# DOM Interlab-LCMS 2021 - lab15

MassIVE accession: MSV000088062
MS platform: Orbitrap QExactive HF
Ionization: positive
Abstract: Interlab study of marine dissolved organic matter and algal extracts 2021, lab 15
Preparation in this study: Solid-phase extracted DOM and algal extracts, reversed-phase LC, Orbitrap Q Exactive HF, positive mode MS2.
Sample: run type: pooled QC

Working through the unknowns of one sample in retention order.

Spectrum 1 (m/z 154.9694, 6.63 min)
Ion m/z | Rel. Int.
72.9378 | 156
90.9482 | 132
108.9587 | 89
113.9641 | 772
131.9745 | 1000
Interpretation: Likely inorganic or metal-containing ion. Confidence 0.80.

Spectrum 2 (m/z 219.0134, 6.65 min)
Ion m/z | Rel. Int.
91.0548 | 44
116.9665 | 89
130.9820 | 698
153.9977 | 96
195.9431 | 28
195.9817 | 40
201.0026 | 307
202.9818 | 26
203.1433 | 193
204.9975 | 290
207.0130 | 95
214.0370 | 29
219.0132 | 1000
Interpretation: Mass differences fit H2O to 201.0026.

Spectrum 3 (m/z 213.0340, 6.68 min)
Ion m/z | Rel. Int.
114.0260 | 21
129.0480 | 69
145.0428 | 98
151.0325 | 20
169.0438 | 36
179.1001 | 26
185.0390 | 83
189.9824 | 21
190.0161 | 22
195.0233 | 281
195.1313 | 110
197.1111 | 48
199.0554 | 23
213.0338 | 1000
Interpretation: Mass differences fit H2O to 195.0233, CO to 185.0390, CO2 to 169.0438.

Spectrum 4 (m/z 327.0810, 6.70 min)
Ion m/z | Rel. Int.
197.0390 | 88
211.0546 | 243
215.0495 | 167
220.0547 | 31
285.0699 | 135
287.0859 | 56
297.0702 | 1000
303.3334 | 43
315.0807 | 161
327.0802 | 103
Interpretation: Ranked ion formulas (unconfirmed): C17H15N2O3S+ (88% of fragment height).

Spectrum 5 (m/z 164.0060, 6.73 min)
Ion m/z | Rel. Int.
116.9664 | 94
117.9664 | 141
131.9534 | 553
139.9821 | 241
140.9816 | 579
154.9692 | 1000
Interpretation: Likely inorganic or metal-containing ion. Confidence 0.80.

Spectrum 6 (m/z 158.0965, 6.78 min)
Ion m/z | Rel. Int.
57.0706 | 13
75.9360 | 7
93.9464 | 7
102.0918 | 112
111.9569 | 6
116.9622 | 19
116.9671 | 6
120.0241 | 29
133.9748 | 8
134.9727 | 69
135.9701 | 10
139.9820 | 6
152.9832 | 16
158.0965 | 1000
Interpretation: Fragments with one fitting formula: 57.0706 C4H9+.

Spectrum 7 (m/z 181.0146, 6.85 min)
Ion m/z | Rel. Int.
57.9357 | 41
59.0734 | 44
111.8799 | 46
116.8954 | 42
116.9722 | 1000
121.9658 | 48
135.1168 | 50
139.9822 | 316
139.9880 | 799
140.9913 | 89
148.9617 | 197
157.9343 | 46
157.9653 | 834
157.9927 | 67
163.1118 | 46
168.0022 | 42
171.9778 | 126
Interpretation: Likely inorganic or metal-containing ion. Confidence 0.80.

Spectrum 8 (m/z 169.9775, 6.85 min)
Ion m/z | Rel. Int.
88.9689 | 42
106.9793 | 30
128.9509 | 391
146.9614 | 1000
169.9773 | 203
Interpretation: Likely inorganic or metal-containing ion. Confidence 0.80.
